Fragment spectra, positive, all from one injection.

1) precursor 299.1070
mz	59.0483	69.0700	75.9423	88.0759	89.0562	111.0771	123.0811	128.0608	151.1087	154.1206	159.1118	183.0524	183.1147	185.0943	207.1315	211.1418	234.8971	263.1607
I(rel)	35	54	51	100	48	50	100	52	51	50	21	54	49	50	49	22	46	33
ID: Tentative composition C12H20NaO7+. A better scan would help confirm this. Some main peaks are unassigned, so the spectrum may be mixed. It comes off at 24.3 min.

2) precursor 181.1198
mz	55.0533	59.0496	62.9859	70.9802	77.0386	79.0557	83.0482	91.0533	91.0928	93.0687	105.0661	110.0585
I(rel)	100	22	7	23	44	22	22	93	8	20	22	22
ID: Tentative composition C11H17O2+. It comes off at 26.0 min.

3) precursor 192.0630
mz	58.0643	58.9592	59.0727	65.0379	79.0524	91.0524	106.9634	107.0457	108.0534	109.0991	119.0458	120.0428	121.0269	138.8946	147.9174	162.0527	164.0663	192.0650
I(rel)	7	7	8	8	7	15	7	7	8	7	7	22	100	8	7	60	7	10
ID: Mass differences fit CH2O to 162.0527. Tentative composition C10H10NO3+. A better scan would help confirm this. It comes off at 22.3 min.

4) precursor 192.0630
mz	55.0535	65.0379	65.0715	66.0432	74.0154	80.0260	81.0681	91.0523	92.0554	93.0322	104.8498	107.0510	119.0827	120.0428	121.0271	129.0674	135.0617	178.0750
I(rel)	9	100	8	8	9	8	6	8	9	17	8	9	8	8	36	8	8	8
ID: Tentative composition C10H10NO3+. A better scan would help confirm this. It comes off at 24.5 min.

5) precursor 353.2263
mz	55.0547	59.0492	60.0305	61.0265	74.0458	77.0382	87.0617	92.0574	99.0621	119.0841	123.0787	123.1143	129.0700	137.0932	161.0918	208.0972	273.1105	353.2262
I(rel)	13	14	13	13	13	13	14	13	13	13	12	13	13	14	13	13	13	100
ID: Low-mass fragments fit 119.0841 C9H11+, 77.0382 C6H5+, 59.0492 C3H7O+, 55.0547 C4H7+. Formula: undetermined. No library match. It comes off at 25.2 min.

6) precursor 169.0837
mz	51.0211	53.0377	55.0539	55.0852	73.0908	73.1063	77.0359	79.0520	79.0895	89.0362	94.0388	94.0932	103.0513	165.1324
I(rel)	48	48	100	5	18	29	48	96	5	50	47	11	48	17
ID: Tentative composition C9H13O3+. A better scan would help confirm this. Some main peaks are unassigned, so the spectrum may be mixed. It comes off at 25.1 min.

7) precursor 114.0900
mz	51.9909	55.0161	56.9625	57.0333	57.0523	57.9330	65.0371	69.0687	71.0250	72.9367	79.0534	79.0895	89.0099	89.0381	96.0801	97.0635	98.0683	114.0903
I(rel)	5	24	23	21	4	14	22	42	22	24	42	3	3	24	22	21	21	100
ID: Mass differences fit H2O to 96.0801, H2O + NH3 to 79.0534, CH3NO to 69.0687, C3H9N to 55.0161. Fragments: 96.0801 C6H10N+, 79.0534 C6H7+, 69.0687 C5H9+, 65.0371 C5H5+. Likely formula C6H11NO ([M+H]+, ion C6H12NO+). It comes off at 25.0 min.

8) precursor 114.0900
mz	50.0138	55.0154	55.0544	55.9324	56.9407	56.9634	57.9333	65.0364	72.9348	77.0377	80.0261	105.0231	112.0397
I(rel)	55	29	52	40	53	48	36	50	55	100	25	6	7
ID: Ion formula C6H12NO+; adduct and structure open. A better scan would help confirm this. Some main peaks are unassigned, so the spectrum may be mixed. It comes off at 24.0 min.

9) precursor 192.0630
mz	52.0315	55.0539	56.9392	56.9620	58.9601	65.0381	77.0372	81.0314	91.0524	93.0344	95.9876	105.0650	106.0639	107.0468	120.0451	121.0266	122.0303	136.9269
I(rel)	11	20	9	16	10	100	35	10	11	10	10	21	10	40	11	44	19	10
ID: Mass differences fit C3H2O3 to 106.0639. Tentative composition C10H10NO3+. A better scan would help confirm this. It comes off at 25.4 min.

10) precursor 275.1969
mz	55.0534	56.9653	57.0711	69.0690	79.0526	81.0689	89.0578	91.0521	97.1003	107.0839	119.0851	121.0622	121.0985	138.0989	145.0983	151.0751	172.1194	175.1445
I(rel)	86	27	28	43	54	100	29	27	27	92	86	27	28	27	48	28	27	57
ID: Ion formula C18H27O2+; adduct and structure open. A better scan would help confirm this. It comes off at 24.7 min.

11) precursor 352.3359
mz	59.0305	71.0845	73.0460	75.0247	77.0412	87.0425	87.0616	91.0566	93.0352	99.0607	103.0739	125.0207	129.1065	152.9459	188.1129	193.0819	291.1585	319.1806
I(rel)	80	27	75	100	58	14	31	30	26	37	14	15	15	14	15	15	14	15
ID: Low-mass fragments fit 87.0425 C4H7O2+, 71.0845 C5H11+. Formula: undetermined. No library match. It comes off at 23.3 min.

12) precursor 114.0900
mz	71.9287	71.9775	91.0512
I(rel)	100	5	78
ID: Tentative composition C6H12NO+. A better scan would help confirm this. Some main peaks are unassigned, so the spectrum may be mixed. It comes off at 22.7 min.

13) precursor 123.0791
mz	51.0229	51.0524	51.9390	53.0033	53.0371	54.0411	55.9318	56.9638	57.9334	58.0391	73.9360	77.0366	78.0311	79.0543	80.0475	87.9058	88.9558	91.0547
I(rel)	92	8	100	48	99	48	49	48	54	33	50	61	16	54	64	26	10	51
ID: Mass differences fit C2H6O to 77.0366. Fragment formulas: 53.0371 C4H5+, 51.0229 C4H3+. Likely formula C8H10O ([M+H]+, ion C8H11O+). Some main peaks are unassigned, so the spectrum may be mixed. It comes off at 25.7 min.

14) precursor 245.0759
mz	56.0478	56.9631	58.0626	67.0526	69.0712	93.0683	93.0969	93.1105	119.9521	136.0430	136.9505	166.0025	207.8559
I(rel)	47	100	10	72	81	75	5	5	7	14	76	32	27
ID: Tentative composition C12H14NaO4+. A better scan would help confirm this. It comes off at 24.9 min.

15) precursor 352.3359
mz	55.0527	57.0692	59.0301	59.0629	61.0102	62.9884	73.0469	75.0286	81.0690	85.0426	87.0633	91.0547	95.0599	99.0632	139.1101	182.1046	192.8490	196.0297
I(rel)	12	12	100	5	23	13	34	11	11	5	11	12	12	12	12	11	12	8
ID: Low-mass fragments fit 95.0599 C5H7N2+, 81.0690 C6H9+, 57.0692 C4H9+, 55.0527 C4H7+. Formula: undetermined. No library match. It comes off at 25.1 min.

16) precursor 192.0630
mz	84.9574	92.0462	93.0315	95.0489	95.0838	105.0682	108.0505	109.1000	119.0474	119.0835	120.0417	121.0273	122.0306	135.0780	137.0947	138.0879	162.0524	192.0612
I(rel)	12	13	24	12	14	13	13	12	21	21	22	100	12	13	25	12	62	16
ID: Mass differences fit CH2O to 162.0524. Tentative composition C10H10NO3+. A better scan would help confirm this. It comes off at 25.8 min.

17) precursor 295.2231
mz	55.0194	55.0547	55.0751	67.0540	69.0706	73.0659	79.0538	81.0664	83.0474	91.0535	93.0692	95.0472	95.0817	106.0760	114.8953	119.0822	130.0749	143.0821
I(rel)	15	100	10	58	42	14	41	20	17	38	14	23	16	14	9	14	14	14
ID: Ion formula C18H31O3+; adduct and structure open. A better scan would help confirm this. It comes off at 25.2 min.

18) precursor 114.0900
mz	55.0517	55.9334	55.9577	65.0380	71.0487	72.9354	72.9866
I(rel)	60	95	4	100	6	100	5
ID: Ion formula C6H12NO+; adduct and structure open. A better scan would help confirm this. Some main peaks are unassigned, so the spectrum may be mixed. It comes off at 26.2 min.

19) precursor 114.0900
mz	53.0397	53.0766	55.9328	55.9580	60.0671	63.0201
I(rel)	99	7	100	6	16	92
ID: Tentative composition C6H12NO+. Some main peaks are unassigned, so the spectrum may be mixed. It comes off at 22.2 min.

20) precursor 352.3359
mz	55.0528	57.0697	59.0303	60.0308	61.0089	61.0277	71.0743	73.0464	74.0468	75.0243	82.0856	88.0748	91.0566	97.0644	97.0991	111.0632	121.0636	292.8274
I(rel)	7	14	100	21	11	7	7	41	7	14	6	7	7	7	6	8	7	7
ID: Low-mass fragments fit 97.0644 C6H9O+, 88.0748 C4H10NO+, 61.0277 C2H5O2+, 57.0697 C4H9+, 55.0528 C4H7+. Formula: undetermined. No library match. It comes off at 25.9 min.

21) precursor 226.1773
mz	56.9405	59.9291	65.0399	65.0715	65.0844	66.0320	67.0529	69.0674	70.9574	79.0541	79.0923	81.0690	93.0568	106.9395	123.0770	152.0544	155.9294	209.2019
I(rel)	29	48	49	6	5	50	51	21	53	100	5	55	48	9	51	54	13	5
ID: Tentative composition C13H24NO2+. A better scan would help confirm this. Some main peaks are unassigned, so the spectrum may be mixed. It comes off at 25.6 min.

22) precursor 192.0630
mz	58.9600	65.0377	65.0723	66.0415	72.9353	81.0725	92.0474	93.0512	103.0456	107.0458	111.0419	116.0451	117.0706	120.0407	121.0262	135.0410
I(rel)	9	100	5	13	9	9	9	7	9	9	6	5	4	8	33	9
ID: Tentative composition C10H10NO3+. A better scan would help confirm this. It comes off at 23.0 min.

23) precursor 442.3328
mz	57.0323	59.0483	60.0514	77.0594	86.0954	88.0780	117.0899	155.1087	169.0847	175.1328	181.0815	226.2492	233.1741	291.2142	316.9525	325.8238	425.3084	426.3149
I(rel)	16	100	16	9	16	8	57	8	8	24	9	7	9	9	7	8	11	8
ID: Fragments: 117.0899 C6H13O2+, 59.0483 C3H7O+. [M+NH4]+ of C21H44O8, probably PPG (7), CC(O)COC(C)COC(C)COC(C)COC(C)COC(C)COC(C)CO. It comes off at 24.4 min.
Ranked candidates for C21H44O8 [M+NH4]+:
  0.80 PPG (7), CC(O)COC(C)COC(C)COC(C)COC(C)COC(C)COC(C)CO
  0.03 CC(O)COCC(C)OCC(C)OCC(C)OCC(C)OCC(C)OCC(C)O
  0.17 something else

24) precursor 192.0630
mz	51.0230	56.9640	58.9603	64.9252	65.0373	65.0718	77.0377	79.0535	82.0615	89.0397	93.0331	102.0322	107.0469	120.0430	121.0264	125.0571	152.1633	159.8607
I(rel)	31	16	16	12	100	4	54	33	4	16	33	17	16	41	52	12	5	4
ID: Likely formula C10H9NO3 ([M+H]+, ion C10H10NO3+). A better scan would help confirm this. It comes off at 23.7 min.

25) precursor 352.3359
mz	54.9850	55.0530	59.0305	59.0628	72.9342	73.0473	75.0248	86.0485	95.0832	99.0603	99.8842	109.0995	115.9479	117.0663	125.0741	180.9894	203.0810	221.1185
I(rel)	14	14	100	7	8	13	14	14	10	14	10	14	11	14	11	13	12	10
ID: Low-mass fragments fit 109.0995 C8H13+, 55.0530 C4H7+. Formula: undetermined. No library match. It comes off at 24.1 min.

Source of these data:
Source: Brachypodium distachyon
MS platform: 6520 Quadrupole Time-of-Flight LC/MS
Material: plant growth solution
Strain: Bd21 and SBW25
Title: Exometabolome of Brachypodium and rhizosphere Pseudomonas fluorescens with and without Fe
